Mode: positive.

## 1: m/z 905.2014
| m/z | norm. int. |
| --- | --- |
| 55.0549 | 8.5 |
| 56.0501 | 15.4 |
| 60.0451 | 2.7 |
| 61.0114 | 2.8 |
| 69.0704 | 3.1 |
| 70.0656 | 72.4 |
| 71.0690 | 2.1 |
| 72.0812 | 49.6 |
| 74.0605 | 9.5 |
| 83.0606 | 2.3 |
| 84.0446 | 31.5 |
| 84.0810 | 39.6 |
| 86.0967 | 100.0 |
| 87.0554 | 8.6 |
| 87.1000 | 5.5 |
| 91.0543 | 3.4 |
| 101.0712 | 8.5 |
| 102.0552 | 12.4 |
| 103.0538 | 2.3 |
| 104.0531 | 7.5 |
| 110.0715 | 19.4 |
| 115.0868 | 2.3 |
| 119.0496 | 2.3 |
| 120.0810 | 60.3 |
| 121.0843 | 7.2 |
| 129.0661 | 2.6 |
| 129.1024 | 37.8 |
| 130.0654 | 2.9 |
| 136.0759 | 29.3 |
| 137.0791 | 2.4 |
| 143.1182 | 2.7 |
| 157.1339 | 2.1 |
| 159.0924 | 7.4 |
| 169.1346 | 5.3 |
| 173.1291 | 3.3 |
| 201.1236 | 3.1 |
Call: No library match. Formula: undetermined. Small ions: 159.0924 C10H11N2+, 136.0759 C8H10NO+, 129.1024 C6H13N2O+, 120.0810 C8H10N+, 110.0715 C5H8N3+, 102.0552 C4H8NO2+, 101.0712 C4H9N2O+, 87.0554 C3H7N2O+, 86.0967 C5H12N+, 84.0810 C5H10N+, 84.0446 C4H6NO+, 74.0605 C3H8NO+, 72.0812 C4H10N+, 70.0656 C4H8N+, 56.0501 C3H6N+, 55.0549 C4H7+. tR 309 s.

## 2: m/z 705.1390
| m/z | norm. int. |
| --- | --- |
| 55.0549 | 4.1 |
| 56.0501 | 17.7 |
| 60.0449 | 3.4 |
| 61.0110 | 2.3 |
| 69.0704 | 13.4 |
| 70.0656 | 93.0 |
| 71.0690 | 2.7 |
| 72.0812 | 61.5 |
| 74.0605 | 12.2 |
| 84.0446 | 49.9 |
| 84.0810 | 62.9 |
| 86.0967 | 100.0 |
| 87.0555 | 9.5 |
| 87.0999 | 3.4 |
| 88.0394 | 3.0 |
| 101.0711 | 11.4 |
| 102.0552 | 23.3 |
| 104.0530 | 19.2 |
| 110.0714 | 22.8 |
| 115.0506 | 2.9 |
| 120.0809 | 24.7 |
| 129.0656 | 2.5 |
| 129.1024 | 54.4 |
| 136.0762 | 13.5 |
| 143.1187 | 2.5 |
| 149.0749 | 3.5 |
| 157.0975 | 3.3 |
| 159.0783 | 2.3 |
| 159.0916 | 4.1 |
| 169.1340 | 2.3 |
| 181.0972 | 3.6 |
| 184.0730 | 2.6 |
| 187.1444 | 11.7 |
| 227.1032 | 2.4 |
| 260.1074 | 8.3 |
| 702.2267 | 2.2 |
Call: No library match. Formula: undetermined. Small ions: 136.0762 C8H10NO+, 129.1024 C6H13N2O+, 120.0809 C8H10N+, 110.0714 C5H8N3+, 102.0552 C4H8NO2+, 101.0711 C4H9N2O+, 87.0555 C3H7N2O+, 86.0967 C5H12N+, 84.0810 C5H10N+, 84.0446 C4H6NO+, 74.0605 C3H8NO+, 72.0812 C4H10N+, 70.0656 C4H8N+, 69.0704 C5H9+, 56.0501 C3H6N+. tR 290 s.

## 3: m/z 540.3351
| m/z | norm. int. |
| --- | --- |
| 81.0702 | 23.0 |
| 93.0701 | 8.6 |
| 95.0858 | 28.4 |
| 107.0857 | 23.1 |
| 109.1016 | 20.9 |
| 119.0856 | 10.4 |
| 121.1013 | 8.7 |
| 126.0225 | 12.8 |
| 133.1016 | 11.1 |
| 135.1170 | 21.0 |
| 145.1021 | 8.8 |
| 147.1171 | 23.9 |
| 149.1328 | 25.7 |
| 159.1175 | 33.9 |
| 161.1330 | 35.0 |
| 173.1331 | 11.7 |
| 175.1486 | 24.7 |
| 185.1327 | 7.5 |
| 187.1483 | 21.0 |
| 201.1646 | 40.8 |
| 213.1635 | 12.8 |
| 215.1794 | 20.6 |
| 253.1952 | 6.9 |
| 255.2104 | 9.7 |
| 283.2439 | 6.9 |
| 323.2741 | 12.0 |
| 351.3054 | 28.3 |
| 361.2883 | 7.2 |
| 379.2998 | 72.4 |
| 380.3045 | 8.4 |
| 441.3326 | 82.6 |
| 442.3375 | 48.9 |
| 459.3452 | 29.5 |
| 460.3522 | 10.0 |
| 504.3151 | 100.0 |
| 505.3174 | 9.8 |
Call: Best ion formula, uncertain: C29H50NO6S+. Another ion of the same compound would help confirm this. Estimated probability 0.68. tR 316 s.
Peak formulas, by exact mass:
  m/z 504.3151 C29H46NO4S+ (loss of 2 H2O)
  m/z 379.2998 C27H39O+
  m/z 361.2883 C27H37+
  m/z 351.3054 C26H39+
  m/z 323.2741 C24H35+
  m/z 255.2104 C19H27+
  m/z 253.1952 C19H25+
  m/z 215.1794 C16H23+
  m/z 213.1635 C16H21+
  m/z 201.1646 C15H21+
  m/z 187.1483 C14H19+
  m/z 185.1327 C14H17+
  m/z 175.1486 C13H19+
  m/z 173.1331 C13H17+
  m/z 161.1330 C12H17+
  m/z 159.1175 C12H15+
  m/z 149.1328 C11H17+
  m/z 147.1171 C11H15+
  m/z 145.1021 C11H13+
  m/z 135.1170 C10H15+
  m/z 133.1016 C10H13+
  m/z 126.0225 C2H8NO3S+
  m/z 121.1013 C9H13+
  m/z 119.0856 C9H11+
  m/z 109.1016 C8H13+
  m/z 107.0857 C8H11+
  m/z 95.0858 C7H11+
  m/z 93.0701 C7H9+
  m/z 81.0702 C6H9+

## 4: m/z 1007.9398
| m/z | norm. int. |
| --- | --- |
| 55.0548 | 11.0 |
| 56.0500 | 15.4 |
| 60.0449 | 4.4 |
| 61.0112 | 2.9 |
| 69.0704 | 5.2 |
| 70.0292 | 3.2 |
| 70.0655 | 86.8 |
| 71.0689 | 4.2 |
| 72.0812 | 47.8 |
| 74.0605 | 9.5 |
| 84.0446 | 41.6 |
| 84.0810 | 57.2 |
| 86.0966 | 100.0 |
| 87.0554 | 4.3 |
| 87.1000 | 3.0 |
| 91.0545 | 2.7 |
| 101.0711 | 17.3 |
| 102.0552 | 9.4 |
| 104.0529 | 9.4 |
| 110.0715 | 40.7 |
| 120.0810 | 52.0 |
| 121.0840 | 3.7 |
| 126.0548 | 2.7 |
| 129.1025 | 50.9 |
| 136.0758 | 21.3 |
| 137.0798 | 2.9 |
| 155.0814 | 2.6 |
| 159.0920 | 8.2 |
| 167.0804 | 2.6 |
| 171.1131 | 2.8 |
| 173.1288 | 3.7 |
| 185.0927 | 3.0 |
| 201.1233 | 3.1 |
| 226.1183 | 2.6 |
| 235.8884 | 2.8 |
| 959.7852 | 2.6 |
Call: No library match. Formula: undetermined. Small ions: 159.0920 C10H11N2+, 136.0758 C8H10NO+, 129.1025 C6H13N2O+, 120.0810 C8H10N+, 110.0715 C5H8N3+, 102.0552 C4H8NO2+, 101.0711 C4H9N2O+, 86.0966 C5H12N+, 84.0810 C5H10N+, 84.0446 C4H6NO+, 74.0605 C3H8NO+, 72.0812 C4H10N+, 70.0655 C4H8N+, 69.0704 C5H9+, 56.0500 C3H6N+, 55.0548 C4H7+. tR 271 s.

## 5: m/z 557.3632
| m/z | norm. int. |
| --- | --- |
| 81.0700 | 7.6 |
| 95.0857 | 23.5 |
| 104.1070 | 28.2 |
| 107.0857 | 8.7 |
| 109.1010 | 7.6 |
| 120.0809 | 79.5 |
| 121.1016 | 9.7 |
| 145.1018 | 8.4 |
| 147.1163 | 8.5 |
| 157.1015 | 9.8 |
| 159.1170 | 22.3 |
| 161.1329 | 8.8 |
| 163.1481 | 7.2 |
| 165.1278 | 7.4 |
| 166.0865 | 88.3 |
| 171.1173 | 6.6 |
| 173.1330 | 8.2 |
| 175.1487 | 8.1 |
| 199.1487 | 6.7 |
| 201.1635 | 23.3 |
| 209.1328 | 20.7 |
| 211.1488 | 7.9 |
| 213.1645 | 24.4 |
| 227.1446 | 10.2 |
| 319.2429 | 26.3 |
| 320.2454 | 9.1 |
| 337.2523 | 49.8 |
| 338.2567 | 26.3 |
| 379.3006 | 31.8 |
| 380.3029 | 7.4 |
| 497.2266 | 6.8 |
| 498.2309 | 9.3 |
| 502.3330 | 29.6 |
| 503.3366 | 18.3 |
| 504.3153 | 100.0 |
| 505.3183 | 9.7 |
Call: Best ion formula, uncertain: C29H53N2O6S+. A better scan would help confirm this. Estimated probability 0.72. tR 318 s.
Peak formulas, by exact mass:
  m/z 504.3153 C29H46NO4S+ (loss of 2 H2O + NH3)
  m/z 338.2567 C19H34N2O3+•
  m/z 337.2523 C16H37N2O3S+
  m/z 319.2429 C16H35N2O2S+
  m/z 213.1645 C16H21+
  m/z 211.1488 C16H19+
  m/z 201.1635 C15H21+
  m/z 199.1487 C15H19+
  m/z 175.1487 C13H19+
  m/z 173.1330 C13H17+
  m/z 171.1173 C13H15+
  m/z 166.0865 C9H12NO2+
  m/z 165.1278 C11H17O+
  m/z 163.1481 C12H19+
  m/z 161.1329 C12H17+
  m/z 159.1170 C12H15+
  m/z 157.1015 C12H13+
  m/z 147.1163 C11H15+
  m/z 145.1018 C11H13+
  m/z 121.1016 C9H13+
  m/z 120.0809 C8H10N+
  m/z 109.1010 C8H13+
  m/z 107.0857 C8H11+
  m/z 104.1070 C5H14NO+
  m/z 95.0857 C7H11+
  m/z 81.0700 C6H9+

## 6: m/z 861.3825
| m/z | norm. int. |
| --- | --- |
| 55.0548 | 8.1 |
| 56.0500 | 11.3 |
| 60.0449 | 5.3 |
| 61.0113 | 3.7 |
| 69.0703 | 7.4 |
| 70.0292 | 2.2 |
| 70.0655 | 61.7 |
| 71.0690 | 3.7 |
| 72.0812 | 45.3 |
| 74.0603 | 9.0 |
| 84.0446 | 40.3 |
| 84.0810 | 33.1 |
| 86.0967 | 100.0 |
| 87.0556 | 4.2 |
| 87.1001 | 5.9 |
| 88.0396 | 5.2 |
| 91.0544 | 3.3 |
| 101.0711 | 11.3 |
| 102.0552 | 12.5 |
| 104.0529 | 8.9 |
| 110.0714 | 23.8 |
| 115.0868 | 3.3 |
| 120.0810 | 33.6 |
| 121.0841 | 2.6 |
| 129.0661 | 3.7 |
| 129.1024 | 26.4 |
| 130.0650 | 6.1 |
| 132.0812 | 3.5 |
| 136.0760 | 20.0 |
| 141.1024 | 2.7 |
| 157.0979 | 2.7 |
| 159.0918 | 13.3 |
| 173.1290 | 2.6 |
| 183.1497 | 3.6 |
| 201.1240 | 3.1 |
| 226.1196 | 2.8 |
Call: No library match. Formula: undetermined. Small ions: 159.0918 C10H11N2+, 136.0760 C8H10NO+, 130.0650 C9H8N+, 129.1024 C6H13N2O+, 120.0810 C8H10N+, 110.0714 C5H8N3+, 102.0552 C4H8NO2+, 101.0711 C4H9N2O+, 88.0396 C3H6NO2+, 86.0967 C5H12N+, 84.0810 C5H10N+, 84.0446 C4H6NO+, 74.0603 C3H8NO+, 72.0812 C4H10N+, 70.0655 C4H8N+, 69.0703 C5H9+, 60.0449 C2H6NO+, 56.0500 C3H6N+, 55.0548 C4H7+. tR 292 s.

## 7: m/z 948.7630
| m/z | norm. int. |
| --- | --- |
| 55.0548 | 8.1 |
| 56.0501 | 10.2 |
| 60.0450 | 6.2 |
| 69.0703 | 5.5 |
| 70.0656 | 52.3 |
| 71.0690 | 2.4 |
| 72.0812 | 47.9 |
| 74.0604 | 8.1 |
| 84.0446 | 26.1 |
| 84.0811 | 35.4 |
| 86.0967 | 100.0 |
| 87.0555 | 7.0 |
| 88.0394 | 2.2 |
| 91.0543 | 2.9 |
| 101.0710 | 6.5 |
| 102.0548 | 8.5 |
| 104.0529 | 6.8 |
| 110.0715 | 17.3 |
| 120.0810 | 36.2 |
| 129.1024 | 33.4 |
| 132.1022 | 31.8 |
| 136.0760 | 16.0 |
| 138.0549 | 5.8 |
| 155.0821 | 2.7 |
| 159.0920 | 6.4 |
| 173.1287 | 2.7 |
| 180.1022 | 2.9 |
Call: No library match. Formula: undetermined. Small ions: 159.0920 C10H11N2+, 138.0549 C7H8NO2+, 136.0760 C8H10NO+, 132.1022 C6H14NO2+, 129.1024 C6H13N2O+, 120.0810 C8H10N+, 110.0715 C5H8N3+, 102.0548 C4H8NO2+, 101.0710 C4H9N2O+, 87.0555 C3H7N2O+, 86.0967 C5H12N+, 84.0811 C5H10N+, 84.0446 C4H6NO+, 74.0604 C3H8NO+, 72.0812 C4H10N+, 70.0656 C4H8N+, 69.0703 C5H9+, 60.0450 C2H6NO+, 56.0501 C3H6N+, 55.0548 C4H7+. tR 301 s.

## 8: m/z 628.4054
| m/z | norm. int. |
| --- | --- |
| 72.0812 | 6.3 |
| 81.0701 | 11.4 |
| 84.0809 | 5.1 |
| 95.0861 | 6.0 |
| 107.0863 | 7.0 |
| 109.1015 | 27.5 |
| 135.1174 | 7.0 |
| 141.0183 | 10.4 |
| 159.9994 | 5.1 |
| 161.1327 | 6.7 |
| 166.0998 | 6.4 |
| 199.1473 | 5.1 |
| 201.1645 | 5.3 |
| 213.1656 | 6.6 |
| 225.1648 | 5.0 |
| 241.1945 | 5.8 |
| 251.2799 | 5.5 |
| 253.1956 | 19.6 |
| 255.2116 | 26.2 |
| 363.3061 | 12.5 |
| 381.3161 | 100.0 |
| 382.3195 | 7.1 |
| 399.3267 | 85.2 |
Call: Ion C33H58NO10+, likely [M+NH4]+ of C33H54O10; structure open. Class: Steroids and steroid derivatives. Estimated probability 0.91. tR 312 s.
Peak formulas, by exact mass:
  m/z 399.3267 C27H43O2+
  m/z 255.2116 C19H27+
  m/z 253.1956 C19H25+
  m/z 241.1945 C18H25+
  m/z 225.1648 C17H21+
  m/z 201.1645 C15H21+
  m/z 161.1327 C12H17+
  m/z 141.0183 C6H5O4+
  m/z 135.1174 C10H15+
  m/z 109.1015 C8H13+
  m/z 107.0863 C8H11+
  m/z 95.0861 C7H11+
  m/z 81.0701 C6H9+

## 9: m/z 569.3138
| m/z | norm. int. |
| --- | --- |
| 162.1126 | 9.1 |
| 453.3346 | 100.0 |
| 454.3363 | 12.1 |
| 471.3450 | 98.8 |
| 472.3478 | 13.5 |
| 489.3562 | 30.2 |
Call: Ion C28H50NaO8S+, likely [M+Na]+ of C28H50O8S; structure open. Estimated probability 0.97. tR 303 s.
Peak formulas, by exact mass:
  m/z 489.3562 C28H50NaO5+ (loss of SO3)
  m/z 471.3450 C28H48NaO4+ (loss of H2O4S)

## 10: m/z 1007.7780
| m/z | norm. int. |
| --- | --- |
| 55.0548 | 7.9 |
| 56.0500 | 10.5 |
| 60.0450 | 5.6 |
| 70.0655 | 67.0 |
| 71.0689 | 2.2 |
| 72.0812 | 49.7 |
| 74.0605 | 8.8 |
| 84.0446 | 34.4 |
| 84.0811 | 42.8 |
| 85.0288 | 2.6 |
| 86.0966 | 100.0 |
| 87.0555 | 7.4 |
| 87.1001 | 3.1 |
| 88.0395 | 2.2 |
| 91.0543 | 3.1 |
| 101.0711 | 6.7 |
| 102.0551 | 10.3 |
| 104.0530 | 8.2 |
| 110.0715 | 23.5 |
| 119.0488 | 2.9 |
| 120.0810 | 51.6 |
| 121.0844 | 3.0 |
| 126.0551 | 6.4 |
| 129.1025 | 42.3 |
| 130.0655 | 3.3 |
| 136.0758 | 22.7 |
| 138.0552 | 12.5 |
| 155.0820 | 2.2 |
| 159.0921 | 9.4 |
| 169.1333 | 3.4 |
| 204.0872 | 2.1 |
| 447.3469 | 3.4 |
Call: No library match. Formula: undetermined. Small ions: 159.0921 C10H11N2+, 138.0552 C7H8NO2+, 136.0758 C8H10NO+, 129.1025 C6H13N2O+, 126.0551 C6H8NO2+, 120.0810 C8H10N+, 110.0715 C5H8N3+, 102.0551 C4H8NO2+, 101.0711 C4H9N2O+, 87.0555 C3H7N2O+, 86.0966 C5H12N+, 84.0811 C5H10N+, 84.0446 C4H6NO+, 74.0605 C3H8NO+, 72.0812 C4H10N+, 70.0655 C4H8N+, 60.0450 C2H6NO+, 56.0500 C3H6N+, 55.0548 C4H7+. tR 307 s.

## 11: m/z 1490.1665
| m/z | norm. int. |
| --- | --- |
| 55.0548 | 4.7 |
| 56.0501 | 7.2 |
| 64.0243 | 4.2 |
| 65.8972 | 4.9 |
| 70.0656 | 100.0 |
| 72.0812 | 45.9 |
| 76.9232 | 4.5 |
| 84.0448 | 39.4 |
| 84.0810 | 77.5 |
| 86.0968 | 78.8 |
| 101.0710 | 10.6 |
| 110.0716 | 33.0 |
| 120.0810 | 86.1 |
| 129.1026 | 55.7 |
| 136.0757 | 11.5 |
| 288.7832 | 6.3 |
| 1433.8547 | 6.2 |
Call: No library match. Formula: undetermined. Small ions: 136.0757 C8H10NO+, 129.1026 C6H13N2O+, 120.0810 C8H10N+, 110.0716 C5H8N3+, 101.0710 C4H9N2O+, 86.0968 C5H12N+, 84.0810 C5H10N+, 84.0448 C4H6NO+, 72.0812 C4H10N+, 70.0656 C4H8N+, 56.0501 C3H6N+. tR 276 s.

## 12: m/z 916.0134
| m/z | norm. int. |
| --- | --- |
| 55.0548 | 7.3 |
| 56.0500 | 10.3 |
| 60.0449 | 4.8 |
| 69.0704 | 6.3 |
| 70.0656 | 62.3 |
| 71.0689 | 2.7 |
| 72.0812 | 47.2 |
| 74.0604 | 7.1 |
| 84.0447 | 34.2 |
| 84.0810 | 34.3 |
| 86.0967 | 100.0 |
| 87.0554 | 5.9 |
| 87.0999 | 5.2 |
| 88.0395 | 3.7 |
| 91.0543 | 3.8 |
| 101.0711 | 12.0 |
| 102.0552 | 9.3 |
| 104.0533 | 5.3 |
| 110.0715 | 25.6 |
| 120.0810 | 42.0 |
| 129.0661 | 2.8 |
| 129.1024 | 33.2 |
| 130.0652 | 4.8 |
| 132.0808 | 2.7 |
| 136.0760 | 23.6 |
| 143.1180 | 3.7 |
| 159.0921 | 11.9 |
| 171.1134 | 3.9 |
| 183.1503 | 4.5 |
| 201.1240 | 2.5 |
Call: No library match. Formula: undetermined. Small ions: 159.0921 C10H11N2+, 136.0760 C8H10NO+, 129.1024 C6H13N2O+, 120.0810 C8H10N+, 110.0715 C5H8N3+, 102.0552 C4H8NO2+, 101.0711 C4H9N2O+, 87.0554 C3H7N2O+, 86.0967 C5H12N+, 84.0810 C5H10N+, 84.0447 C4H6NO+, 74.0604 C3H8NO+, 72.0812 C4H10N+, 70.0656 C4H8N+, 69.0704 C5H9+, 56.0500 C3H6N+, 55.0548 C4H7+. tR 292 s.

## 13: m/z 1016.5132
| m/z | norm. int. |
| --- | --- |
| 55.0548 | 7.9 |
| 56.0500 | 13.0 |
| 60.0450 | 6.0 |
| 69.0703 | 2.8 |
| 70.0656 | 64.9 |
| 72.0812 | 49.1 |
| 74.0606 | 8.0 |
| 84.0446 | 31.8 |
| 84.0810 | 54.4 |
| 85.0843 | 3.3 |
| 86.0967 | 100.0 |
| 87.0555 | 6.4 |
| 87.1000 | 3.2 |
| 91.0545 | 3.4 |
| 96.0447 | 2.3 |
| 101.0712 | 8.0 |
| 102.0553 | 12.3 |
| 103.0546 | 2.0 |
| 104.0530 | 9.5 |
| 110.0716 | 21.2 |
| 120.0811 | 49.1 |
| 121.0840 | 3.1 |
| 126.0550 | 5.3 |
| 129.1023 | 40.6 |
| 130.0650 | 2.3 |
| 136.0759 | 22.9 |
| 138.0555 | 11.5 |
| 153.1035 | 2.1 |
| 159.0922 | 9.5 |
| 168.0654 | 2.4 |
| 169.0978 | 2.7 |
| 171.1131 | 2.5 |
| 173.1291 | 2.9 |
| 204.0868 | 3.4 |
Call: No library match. Formula: undetermined. Small ions: 159.0922 C10H11N2+, 138.0555 C7H8NO2+, 136.0759 C8H10NO+, 129.1023 C6H13N2O+, 126.0550 C6H8NO2+, 120.0811 C8H10N+, 110.0716 C5H8N3+, 102.0553 C4H8NO2+, 101.0712 C4H9N2O+, 87.0555 C3H7N2O+, 86.0967 C5H12N+, 84.0810 C5H10N+, 84.0446 C4H6NO+, 74.0606 C3H8NO+, 72.0812 C4H10N+, 70.0656 C4H8N+, 60.0450 C2H6NO+, 56.0500 C3H6N+, 55.0548 C4H7+. tR 307 s.

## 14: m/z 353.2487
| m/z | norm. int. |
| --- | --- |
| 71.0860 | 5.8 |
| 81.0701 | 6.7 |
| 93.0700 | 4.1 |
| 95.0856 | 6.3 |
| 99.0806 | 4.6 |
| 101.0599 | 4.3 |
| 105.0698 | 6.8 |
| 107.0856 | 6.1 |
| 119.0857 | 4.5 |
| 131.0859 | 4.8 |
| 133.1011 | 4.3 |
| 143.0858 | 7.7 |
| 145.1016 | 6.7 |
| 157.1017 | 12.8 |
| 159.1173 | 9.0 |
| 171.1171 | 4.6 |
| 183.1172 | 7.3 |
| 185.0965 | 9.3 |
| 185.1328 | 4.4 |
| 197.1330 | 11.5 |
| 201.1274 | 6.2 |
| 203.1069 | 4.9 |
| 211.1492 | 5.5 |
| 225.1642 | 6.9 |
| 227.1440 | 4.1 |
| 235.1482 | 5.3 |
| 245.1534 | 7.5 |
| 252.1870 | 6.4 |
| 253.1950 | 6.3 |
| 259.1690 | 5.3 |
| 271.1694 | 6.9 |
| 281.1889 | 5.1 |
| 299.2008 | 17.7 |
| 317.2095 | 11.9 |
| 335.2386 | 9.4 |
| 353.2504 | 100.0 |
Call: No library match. Formula: undetermined. Neutral losses: H2O to 335.2386. Small ions: 171.1171 C13H15+, 159.1173 C12H15+, 157.1017 C12H13+, 145.1016 C11H13+, 143.0858 C11H11+, 133.1011 C10H13+, 131.0859 C10H11+, 119.0857 C9H11+, 107.0856 C8H11+, 105.0698 C8H9+, 101.0599 C5H9O2+, 99.0806 C6H11O+, 95.0856 C7H11+, 93.0700 C7H9+, 81.0701 C6H9+, 71.0860 C5H11+. tR 288 s.

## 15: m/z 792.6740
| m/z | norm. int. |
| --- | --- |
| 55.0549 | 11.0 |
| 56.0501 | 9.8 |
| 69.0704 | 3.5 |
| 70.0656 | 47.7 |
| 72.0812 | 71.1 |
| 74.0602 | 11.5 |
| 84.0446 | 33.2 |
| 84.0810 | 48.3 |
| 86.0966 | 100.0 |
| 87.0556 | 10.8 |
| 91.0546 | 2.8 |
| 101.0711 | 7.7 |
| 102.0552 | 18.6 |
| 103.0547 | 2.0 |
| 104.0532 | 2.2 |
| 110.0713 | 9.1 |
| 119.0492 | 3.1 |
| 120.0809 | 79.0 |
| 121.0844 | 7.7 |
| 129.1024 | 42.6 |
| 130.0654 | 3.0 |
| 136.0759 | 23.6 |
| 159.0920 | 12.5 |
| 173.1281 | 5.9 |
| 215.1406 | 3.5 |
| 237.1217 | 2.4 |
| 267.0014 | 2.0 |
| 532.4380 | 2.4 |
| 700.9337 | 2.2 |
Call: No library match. Formula: undetermined. Small ions: 159.0920 C10H11N2+, 136.0759 C8H10NO+, 129.1024 C6H13N2O+, 120.0809 C8H10N+, 110.0713 C5H8N3+, 102.0552 C4H8NO2+, 101.0711 C4H9N2O+, 87.0556 C3H7N2O+, 86.0966 C5H12N+, 84.0810 C5H10N+, 84.0446 C4H6NO+, 74.0602 C3H8NO+, 72.0812 C4H10N+, 70.0656 C4H8N+, 56.0501 C3H6N+, 55.0549 C4H7+. tR 317 s.

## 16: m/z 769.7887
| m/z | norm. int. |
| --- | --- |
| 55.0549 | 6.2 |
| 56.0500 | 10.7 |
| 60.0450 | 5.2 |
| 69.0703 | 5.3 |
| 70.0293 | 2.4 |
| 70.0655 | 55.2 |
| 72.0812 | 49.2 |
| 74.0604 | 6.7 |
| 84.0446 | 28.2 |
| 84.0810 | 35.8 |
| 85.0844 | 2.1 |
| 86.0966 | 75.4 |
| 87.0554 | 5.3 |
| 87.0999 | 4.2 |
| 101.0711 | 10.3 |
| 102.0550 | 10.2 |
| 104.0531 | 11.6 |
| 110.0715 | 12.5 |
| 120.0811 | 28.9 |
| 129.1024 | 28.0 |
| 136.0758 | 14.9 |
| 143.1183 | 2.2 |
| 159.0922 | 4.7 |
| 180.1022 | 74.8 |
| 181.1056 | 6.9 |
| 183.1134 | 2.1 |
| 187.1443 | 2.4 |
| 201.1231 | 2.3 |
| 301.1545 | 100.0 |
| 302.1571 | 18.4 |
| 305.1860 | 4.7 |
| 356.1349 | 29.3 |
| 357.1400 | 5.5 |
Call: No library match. Formula: undetermined. Small ions: 136.0758 C8H10NO+, 129.1024 C6H13N2O+, 120.0811 C8H10N+, 110.0715 C5H8N3+, 102.0550 C4H8NO2+, 101.0711 C4H9N2O+, 87.0554 C3H7N2O+, 86.0966 C5H12N+, 84.0810 C5H10N+, 84.0446 C4H6NO+, 74.0604 C3H8NO+, 72.0812 C4H10N+, 70.0655 C4H8N+, 69.0703 C5H9+, 60.0450 C2H6NO+, 56.0500 C3H6N+, 55.0549 C4H7+. tR 282 s.
